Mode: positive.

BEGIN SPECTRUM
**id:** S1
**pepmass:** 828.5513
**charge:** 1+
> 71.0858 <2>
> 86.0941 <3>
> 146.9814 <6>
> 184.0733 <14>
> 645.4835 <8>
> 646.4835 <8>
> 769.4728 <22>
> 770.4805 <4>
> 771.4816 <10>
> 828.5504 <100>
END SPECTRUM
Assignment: Tentatively the lipid PC 38:6 (C46H80NO8P, [M+Na]+). Elutes at 818 s.
Peaks: 71.0858 = C5H11+; 146.9814 = C2H5NaO4P+; 769.4728 = C43H71NaO8P+ (loss of C3H9N); 770.4805 = C43H72NaO8P+•; 771.4816 = C42H71NNaO8P+•; 828.5504 = C46H80NNaO8P+ (precursor)

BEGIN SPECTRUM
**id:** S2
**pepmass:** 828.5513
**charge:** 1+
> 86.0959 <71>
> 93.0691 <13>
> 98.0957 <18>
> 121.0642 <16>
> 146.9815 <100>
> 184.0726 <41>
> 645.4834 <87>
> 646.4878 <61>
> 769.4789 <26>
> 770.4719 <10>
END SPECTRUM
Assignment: Ion C46H80NNaO8P+, likely [M+Na]+ of C46H80NO8P; structure open. Elutes at 818 s.
Peaks: 86.0959 = C5H12N+; 93.0691 = C7H9+; 98.0957 = C6H12N+; 121.0642 = C8H9O+; 146.9815 = C2H5NaO4P+; 769.4789 = C43H71NaO8P+ (loss of C3H9N); 770.4719 = C42H70NNaO8P+ (loss of C4H10)

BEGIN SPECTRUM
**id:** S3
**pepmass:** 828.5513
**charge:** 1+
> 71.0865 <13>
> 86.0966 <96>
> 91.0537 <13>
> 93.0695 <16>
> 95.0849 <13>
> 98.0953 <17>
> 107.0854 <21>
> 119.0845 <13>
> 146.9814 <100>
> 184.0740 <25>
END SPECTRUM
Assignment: Tentatively the lipid PC 38:6 (C46H80NO8P, [M+Na]+). Elutes at 818 s.
Peaks: 86.0966 = C5H12N+; 91.0537 = C7H7+; 93.0695 = C7H9+; 95.0849 = C7H11+; 98.0953 = C6H12N+; 107.0854 = C8H11+; 119.0845 = C9H11+; 146.9814 = C2H5NaO4P+

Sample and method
Sample origin: Tunicata
Mass spectrometer: 6545 Q-TOF LC/MS
Preparation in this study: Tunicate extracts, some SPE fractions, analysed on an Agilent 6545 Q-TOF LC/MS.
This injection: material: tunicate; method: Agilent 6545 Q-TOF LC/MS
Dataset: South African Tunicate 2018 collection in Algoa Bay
